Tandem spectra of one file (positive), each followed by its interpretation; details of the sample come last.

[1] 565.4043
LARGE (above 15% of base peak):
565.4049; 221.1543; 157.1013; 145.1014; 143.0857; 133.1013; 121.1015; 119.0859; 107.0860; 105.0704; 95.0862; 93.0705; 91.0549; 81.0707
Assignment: Tentatively CC(C#CC1=C(C)CC(O)CC1(C)C)=CC=CC(C)=CC=CC=C(C)C=CC=C(C)C#CC1C(C)=CC(O)CC1(C)C or a related isomer (C40H52O2, [M+H]+). Likely class: Prenol lipids. Collision energy 27.5.
Peak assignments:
  m/z 81.0707 C6H9+
  m/z 91.0549 C7H7+
  m/z 93.0705 C7H9+
  m/z 95.0862 C7H11+
  m/z 105.0704 C8H9+
  m/z 107.0860 C8H11+
  m/z 119.0859 C9H11+
  m/z 121.1015 C9H13+
  m/z 133.1013 C10H13+
  m/z 143.0857 C11H11+
  m/z 145.1014 C11H13+
  m/z 157.1013 C12H13+
  m/z 221.1543 C14H21O2+
  m/z 565.4049 C40H53O2+ precursor
Possible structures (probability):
  0.05 violaxanthin, CC(C=CC=C(C)C=CC12OC1(C)CC(O)CC2(C)C)=CC=CC=C(C)C=CC=C(C)C=CC12OC1(C)CC(O)CC2(C)C as [M+H-2H2O]+
  0.05 CC(C#CC1=C(C)CC(O)CC1(C)C)=CC=CC(C)=CC=CC=C(C)C=CC=C(C)C#CC1C(C)=CC(O)CC1(C)C as [M+H]+
  0.90 not listed

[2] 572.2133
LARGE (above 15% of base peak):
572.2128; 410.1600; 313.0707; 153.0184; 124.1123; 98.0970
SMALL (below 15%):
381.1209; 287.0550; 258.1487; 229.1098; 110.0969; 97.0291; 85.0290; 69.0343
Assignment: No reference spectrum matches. Tentative formulas, best first: C29H34NO11+, score 0.83. Assuming C29H34NO11+: peaks explained: 410.1600 C23H24NO6+, 313.0707 C17H13O6+, 287.0550 C15H11O6+, 258.1487 C16H20NO2+, 153.0184 C7H5O4+, 124.1123 C8H14N+, 110.0969 C7H12N+, 98.0970 C6H12N+, 85.0290 C4H5O2+, 69.0343 C4H5O+. Neutral losses: C6H10O5 to 410.1600. Collision energy 27.5.

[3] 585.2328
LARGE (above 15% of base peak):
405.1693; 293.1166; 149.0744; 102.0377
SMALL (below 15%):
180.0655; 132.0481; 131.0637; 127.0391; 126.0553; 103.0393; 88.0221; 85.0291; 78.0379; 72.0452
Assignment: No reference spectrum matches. Formula: undetermined. Neutral losses: C6H12O6 to 405.1693. Small ions: 127.0391 C6H7O3+, 126.0553 C6H8NO2+. Collision energy 27.5.

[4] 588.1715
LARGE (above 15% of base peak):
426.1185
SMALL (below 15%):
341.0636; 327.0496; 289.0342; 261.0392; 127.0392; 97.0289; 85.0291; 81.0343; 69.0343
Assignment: Best ion formula, uncertain: C28H30NO13+. Collision energy 27.5.
Peak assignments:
  m/z 69.0343 C4H5O+
  m/z 85.0291 C4H5O2+
  m/z 289.0342 C14H9O7+
  m/z 426.1185 C22H20NO8+ loss of C6H10O5

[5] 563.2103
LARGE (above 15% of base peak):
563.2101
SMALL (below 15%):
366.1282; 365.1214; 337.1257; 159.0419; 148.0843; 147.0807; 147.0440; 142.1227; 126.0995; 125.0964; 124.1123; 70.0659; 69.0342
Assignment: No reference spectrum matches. Formula: undetermined. Small ions: 142.1227 C8H16NO+, 125.0964 C8H13O+, 124.1123 C8H14N+. Collision energy 27.5.

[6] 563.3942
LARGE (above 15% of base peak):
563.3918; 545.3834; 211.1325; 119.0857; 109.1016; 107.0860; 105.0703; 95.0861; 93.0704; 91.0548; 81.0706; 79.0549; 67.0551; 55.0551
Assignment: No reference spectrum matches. Formula: undetermined. Neutral losses: H2O to 545.3834. Small ions: 119.0857 C9H11+, 109.1016 C8H13+, 107.0860 C8H11+, 105.0703 C8H9+, 95.0861 C7H11+, 93.0704 C7H9+, 91.0548 C7H7+. Collision energy 27.5.

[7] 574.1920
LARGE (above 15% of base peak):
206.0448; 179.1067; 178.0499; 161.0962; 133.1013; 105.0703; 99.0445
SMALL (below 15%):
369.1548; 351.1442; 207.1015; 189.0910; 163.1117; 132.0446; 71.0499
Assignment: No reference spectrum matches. Tentative formulas, best first: C28H32NO12+, score 0.85. Assuming C28H32NO12+: peaks explained: 369.1548 C18H25O8+, 351.1442 C18H23O7+, 207.1015 C12H15O3+, 206.0448 C10H8NO4+, 189.0910 C12H13O2+, 179.1067 C11H15O2+, 178.0499 C9H8NO3+, 163.1117 C11H15O+, 161.0962 C11H13O+, 133.1013 C10H13+, 132.0446 C8H6NO+, 105.0703 C8H9+, 99.0445 C5H7O2+, 71.0499 C4H7O+. Collision energy 27.5.

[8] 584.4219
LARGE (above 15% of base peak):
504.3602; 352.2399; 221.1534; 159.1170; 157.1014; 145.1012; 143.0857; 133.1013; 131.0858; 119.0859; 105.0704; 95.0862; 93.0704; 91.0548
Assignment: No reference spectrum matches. Formula: undetermined. Small ions: 159.1170 C12H15+, 157.1014 C12H13+, 145.1012 C11H13+, 143.0857 C11H11+, 133.1013 C10H13+, 131.0858 C10H11+, 119.0859 C9H11+, 105.0704 C8H9+, 95.0862 C7H11+, 93.0704 C7H9+, 91.0548 C7H7+. Collision energy 27.5.

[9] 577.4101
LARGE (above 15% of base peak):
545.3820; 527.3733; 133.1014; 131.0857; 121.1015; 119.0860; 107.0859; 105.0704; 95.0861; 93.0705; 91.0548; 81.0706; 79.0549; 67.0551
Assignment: Likely formula C34H56O7 ([M+H]+, ion C34H57O7+). Collision energy 27.5.
Peak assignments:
  m/z 67.0551 C5H7+
  m/z 79.0549 C6H7+
  m/z 81.0706 C6H9+
  m/z 91.0548 C7H7+
  m/z 93.0705 C7H9+
  m/z 95.0861 C7H11+
  m/z 105.0704 C8H9+
  m/z 107.0859 C8H11+
  m/z 119.0860 C9H11+
  m/z 121.1015 C9H13+
  m/z 131.0857 C10H11+
  m/z 133.1014 C10H13+
  m/z 527.3733 C33H51O5+ loss of CH6O2

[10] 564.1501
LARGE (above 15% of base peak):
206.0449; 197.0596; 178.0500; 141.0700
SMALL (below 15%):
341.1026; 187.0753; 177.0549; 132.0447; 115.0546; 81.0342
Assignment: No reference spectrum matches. Tentative formulas, best first: C29H26NO11+, score 0.79. Assuming C29H26NO11+: fragment formulas: 206.0449 C10H8NO4+, 197.0596 C13H9O2+, 178.0500 C9H8NO3+, 141.0700 C11H9+, 132.0447 C8H6NO+, 81.0342 C5H5O+. Collision energy 27.5.

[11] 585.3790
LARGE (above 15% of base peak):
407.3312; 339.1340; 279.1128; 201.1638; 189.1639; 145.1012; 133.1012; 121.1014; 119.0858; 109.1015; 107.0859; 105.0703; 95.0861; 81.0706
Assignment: The ion is C35H53O7+. Likely class: Prenol lipids. Collision energy 27.5.
Peak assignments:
  m/z 81.0706 C6H9+
  m/z 95.0861 C7H11+
  m/z 105.0703 C8H9+
  m/z 107.0859 C8H11+
  m/z 109.1015 C8H13+
  m/z 119.0858 C9H11+
  m/z 121.1014 C9H13+
  m/z 133.1012 C10H13+
  m/z 145.1012 C11H13+
  m/z 189.1639 C14H21+
  m/z 201.1638 C15H21+
  m/z 407.3312 C29H43O+ loss of C6H10O6

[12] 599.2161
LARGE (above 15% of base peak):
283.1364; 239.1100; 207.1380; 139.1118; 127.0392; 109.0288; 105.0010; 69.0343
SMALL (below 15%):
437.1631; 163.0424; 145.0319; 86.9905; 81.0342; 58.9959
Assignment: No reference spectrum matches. Formula: undetermined. Neutral losses: C6H10O5 to 437.1631. Small ions: 139.1118 C9H15O+, 127.0392 C6H7O3+, 109.0288 C6H5O2+. Collision energy 27.5.

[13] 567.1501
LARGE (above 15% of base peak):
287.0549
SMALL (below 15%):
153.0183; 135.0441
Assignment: Best ion formula, uncertain: C29H27O12+. Collision energy 27.5.
Peak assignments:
  m/z 153.0183 C7H5O4+
  m/z 287.0549 C15H11O6+
Possible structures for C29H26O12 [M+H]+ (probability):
  0.12 Gladiatoside C2, COc1ccccc1C(=O)OC1C(Oc2cc(O)c3c(=O)c(O)c(-c4ccc(O)cc4)oc3c2)OC(C)C(O)C1O
  0.05 COc1ccccc1C(=O)OC1C(O)C(C)OC(Oc2cc(O)c3c(=O)c(O)c(-c4ccc(O)cc4)oc3c2)C1O
  0.83 not listed

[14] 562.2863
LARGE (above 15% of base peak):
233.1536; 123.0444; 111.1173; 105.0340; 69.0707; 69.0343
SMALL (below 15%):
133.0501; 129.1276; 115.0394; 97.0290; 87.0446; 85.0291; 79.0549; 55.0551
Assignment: Best ion formula, uncertain: C26H44NO12+. Collision energy 27.5.
Peak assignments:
  m/z 55.0551 C4H7+
  m/z 69.0343 C4H5O+
  m/z 69.0707 C5H9+
  m/z 79.0549 C6H7+
  m/z 85.0291 C4H5O2+
  m/z 87.0446 C4H7O2+
  m/z 97.0290 C5H5O2+
  m/z 105.0340 C7H5O+
  m/z 111.1173 C8H15+
  m/z 115.0394 C5H7O3+
  m/z 123.0444 C7H7O2+
  m/z 129.1276 C8H17O+
  m/z 133.0501 C5H9O4+
  m/z 233.1536 C15H21O2+

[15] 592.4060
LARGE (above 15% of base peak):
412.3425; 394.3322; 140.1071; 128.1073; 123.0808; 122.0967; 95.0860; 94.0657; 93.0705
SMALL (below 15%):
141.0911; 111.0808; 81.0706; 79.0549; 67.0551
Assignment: Likely the lipid HexCer 24:1;O4 (C30H57NO10, [M+H]+). Collision energy 27.5.
Peak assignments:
  m/z 67.0551 C5H7+
  m/z 79.0549 C6H7+
  m/z 81.0706 C6H9+
  m/z 93.0705 C7H9+
  m/z 94.0657 C6H8N+
  m/z 95.0860 C7H11+
  m/z 111.0808 C7H11O+
  m/z 122.0967 C8H12N+
  m/z 123.0808 C8H11O+
  m/z 128.1073 C7H14NO+
  m/z 140.1071 C8H14NO+
  m/z 141.0911 C8H13O2+
  m/z 394.3322 C24H44NO3+ loss of C6H14O7
  m/z 412.3425 C24H46NO4+ loss of C6H12O6

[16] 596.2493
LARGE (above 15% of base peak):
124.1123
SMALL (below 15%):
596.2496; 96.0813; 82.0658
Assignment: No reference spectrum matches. Tentative formulas, best first: C32H38NO10+, score 0.69. Small ions: 124.1123 C8H14N+. Collision energy 27.5.

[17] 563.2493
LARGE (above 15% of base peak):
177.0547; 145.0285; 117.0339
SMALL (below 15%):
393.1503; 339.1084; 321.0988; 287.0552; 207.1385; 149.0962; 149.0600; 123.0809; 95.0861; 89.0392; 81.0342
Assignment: Likely formula C29H38O11 ([M+H]+, ion C29H39O11+). Collision energy 27.5.
Peak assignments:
  m/z 89.0392 C7H5+
  m/z 117.0339 C8H5O+
  m/z 145.0285 C9H5O2+
  m/z 149.0600 C9H9O2+
  m/z 177.0547 C10H9O3+
  m/z 339.1084 C16H19O8+

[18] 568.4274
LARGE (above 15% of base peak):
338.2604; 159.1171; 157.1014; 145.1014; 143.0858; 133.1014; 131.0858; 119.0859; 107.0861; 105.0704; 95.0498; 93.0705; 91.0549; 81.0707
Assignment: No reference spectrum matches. Formula: undetermined. Small ions: 159.1171 C12H15+, 157.1014 C12H13+, 145.1014 C11H13+, 143.0858 C11H11+, 133.1014 C10H13+, 131.0858 C10H11+, 119.0859 C9H11+, 107.0861 C8H11+, 105.0704 C8H9+, 95.0498 C6H7O+. Collision energy 27.5.

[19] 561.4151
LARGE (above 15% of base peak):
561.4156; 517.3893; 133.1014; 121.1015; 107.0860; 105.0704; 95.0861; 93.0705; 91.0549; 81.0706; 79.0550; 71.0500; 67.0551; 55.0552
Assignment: Best ion formula, uncertain: C34H57O6+. Collision energy 27.5.
Peak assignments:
  m/z 55.0552 C4H7+
  m/z 67.0551 C5H7+
  m/z 71.0500 C4H7O+
  m/z 79.0550 C6H7+
  m/z 81.0706 C6H9+
  m/z 91.0549 C7H7+
  m/z 93.0705 C7H9+
  m/z 95.0861 C7H11+
  m/z 105.0704 C8H9+
  m/z 107.0860 C8H11+
  m/z 121.1015 C9H13+
  m/z 133.1014 C10H13+
  m/z 517.3893 C32H53O5+ loss of C2H4O
  m/z 561.4156 C34H57O6+ precursor

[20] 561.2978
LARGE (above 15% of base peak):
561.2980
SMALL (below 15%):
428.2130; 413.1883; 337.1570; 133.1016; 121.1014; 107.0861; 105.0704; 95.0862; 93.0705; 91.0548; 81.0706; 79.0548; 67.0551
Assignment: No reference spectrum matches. Formula: undetermined. Small ions: 133.1016 C10H13+, 121.1014 C9H13+, 107.0861 C8H11+, 105.0704 C8H9+, 95.0862 C7H11+, 91.0548 C7H7+, 79.0548 C6H7+. Collision energy 27.5.

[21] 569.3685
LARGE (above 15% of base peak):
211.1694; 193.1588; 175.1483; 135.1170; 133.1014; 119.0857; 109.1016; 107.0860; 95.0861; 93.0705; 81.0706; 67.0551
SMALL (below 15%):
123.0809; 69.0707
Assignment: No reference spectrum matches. Tentative formulas, best first: C31H53O9+, score 0.73. Assuming C31H53O9+: main product ions: 211.1694 C13H23O2+, 193.1588 C13H21O+, 175.1483 C13H19+, 135.1170 C10H15+, 133.1014 C10H13+, 123.0809 C8H11O+, 119.0857 C9H11+, 109.1016 C8H13+, 107.0860 C8H11+, 95.0861 C7H11+, 93.0705 C7H9+, 81.0706 C6H9+, 69.0707 C5H9+, 67.0551 C5H7+. Collision energy 27.5.

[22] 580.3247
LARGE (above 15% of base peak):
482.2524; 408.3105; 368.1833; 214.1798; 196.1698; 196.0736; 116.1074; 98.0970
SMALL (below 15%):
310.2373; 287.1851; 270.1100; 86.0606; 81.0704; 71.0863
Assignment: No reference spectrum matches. Tentative formulas, best first: C27H51NO10P+, score 0.67; C32H47NNaO7+, score 0.19. The first would be C27H50NO10P as [M+H]+. Assuming C27H51NO10P+: main product ions: 482.2524 C21H41NO9P+, 408.3105 C24H42NO4+, 368.1833 C15H31NO7P+, 310.2373 C18H32NO3+, 287.1851 C15H27O5+, 270.1100 C9H21NO6P+, 214.1798 C12H24NO2+, 196.1698 C12H22NO+, 196.0736 C6H15NO4P+, 116.1074 C6H14NO+, 98.0970 C6H12N+, 86.0606 C4H8NO+, 81.0704 C6H9+, 71.0863 C5H11+. Collision energy 27.5.

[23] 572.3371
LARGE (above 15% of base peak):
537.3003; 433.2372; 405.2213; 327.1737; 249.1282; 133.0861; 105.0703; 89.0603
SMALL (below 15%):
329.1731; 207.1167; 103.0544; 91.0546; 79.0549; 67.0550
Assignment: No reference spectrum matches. Formula: undetermined. Neutral losses: H2O + NH3 to 537.3003. Small ions: 133.0861 C6H13O3+, 105.0703 C8H9+, 103.0544 C8H7+, 91.0546 C7H7+. Collision energy 27.5.

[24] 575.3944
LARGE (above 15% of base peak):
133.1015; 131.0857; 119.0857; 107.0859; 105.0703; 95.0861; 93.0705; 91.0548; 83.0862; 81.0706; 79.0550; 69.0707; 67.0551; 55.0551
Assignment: Likely formula C34H54O7 ([M+H]+, ion C34H55O7+). Collision energy 27.5.
Peak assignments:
  m/z 55.0551 C4H7+
  m/z 67.0551 C5H7+
  m/z 69.0707 C5H9+
  m/z 79.0550 C6H7+
  m/z 81.0706 C6H9+
  m/z 83.0862 C6H11+
  m/z 91.0548 C7H7+
  m/z 93.0705 C7H9+
  m/z 95.0861 C7H11+
  m/z 105.0703 C8H9+
  m/z 107.0859 C8H11+
  m/z 119.0857 C9H11+
  m/z 131.0857 C10H11+
  m/z 133.1015 C10H13+

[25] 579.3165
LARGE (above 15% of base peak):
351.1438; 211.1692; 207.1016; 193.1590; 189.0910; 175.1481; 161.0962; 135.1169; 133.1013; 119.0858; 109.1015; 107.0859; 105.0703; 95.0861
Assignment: Best ion formula, uncertain: C31H47O10+. Collision energy 27.5.
Peak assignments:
  m/z 95.0861 C7H11+
  m/z 105.0703 C8H9+
  m/z 107.0859 C8H11+
  m/z 109.1015 C8H13+
  m/z 119.0858 C9H11+
  m/z 133.1013 C10H13+
  m/z 135.1169 C10H15+
  m/z 161.0962 C11H13O+
  m/z 175.1481 C13H19+
  m/z 189.0910 C12H13O2+
  m/z 193.1590 C13H21O+
  m/z 207.1016 C12H15O3+
  m/z 211.1692 C13H23O2+
  m/z 351.1438 C18H23O7+

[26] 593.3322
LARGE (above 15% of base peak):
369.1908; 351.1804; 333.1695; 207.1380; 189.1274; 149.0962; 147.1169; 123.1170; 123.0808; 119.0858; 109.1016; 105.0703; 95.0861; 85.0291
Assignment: Best ion formula, uncertain: C32H49O10+. Collision energy 27.5.
Peak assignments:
  m/z 85.0291 C4H5O2+
  m/z 95.0861 C7H11+
  m/z 105.0703 C8H9+
  m/z 109.1016 C8H13+
  m/z 119.0858 C9H11+
  m/z 123.0808 C8H11O+
  m/z 123.1170 C9H15+
  m/z 147.1169 C11H15+
  m/z 149.0962 C10H13O+
  m/z 189.1274 C13H17O+
  m/z 207.1380 C13H19O2+
  m/z 333.1695 C19H25O5+
  m/z 351.1804 C19H27O6+
  m/z 369.1908 C19H29O7+

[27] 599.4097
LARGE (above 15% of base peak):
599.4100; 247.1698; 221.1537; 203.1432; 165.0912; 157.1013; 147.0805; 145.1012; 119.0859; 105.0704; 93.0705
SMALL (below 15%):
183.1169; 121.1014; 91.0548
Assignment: Best ion formula, uncertain: C40H55O4+. Collision energy 27.5.
Peak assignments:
  m/z 91.0548 C7H7+
  m/z 93.0705 C7H9+
  m/z 105.0704 C8H9+
  m/z 119.0859 C9H11+
  m/z 121.1014 C9H13+
  m/z 145.1012 C11H13+
  m/z 147.0805 C10H11O+
  m/z 157.1013 C12H13+
  m/z 165.0912 C10H13O2+
  m/z 183.1169 C14H15+
  m/z 203.1432 C14H19O+
  m/z 221.1537 C14H21O2+
  m/z 247.1698 C16H23O2+
  m/z 599.4100 C40H55O4+ precursor

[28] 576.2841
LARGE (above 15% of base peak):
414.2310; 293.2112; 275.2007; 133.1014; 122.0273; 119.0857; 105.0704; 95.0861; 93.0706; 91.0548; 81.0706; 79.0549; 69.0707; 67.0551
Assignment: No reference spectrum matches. Tentative formulas, best first: C27H46NO10S+, score 0.60. Assuming C27H46NO10S+: fragment formulas: 414.2310 C21H36NO5S+, 293.2112 C18H29O3+, 275.2007 C18H27O2+, 133.1014 C10H13+, 122.0273 C3H8NO2S+, 119.0857 C9H11+, 105.0704 C8H9+, 95.0861 C7H11+, 93.0706 C7H9+, 91.0548 C7H7+, 81.0706 C6H9+, 79.0549 C6H7+, 69.0707 C5H9+, 67.0551 C5H7+. Neutral losses: C6H10O5 to 414.2310. Collision energy 27.5.

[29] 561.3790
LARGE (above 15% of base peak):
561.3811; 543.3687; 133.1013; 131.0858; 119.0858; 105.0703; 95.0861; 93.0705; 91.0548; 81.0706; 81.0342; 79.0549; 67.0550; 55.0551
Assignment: Likely formula C33H52O7 ([M+H]+, ion C33H53O7+). Collision energy 27.5.
Peak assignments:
  m/z 55.0551 C4H7+
  m/z 67.0550 C5H7+
  m/z 79.0549 C6H7+
  m/z 81.0342 C5H5O+
  m/z 81.0706 C6H9+
  m/z 91.0548 C7H7+
  m/z 93.0705 C7H9+
  m/z 95.0861 C7H11+
  m/z 105.0703 C8H9+
  m/z 119.0858 C9H11+
  m/z 131.0858 C10H11+
  m/z 133.1013 C10H13+
  m/z 543.3687 C33H51O6+ loss of H2O
  m/z 561.3811 C33H53O7+ precursor

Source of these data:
Study organism: Punica granatum
Acquired on: Q Exactive
Title: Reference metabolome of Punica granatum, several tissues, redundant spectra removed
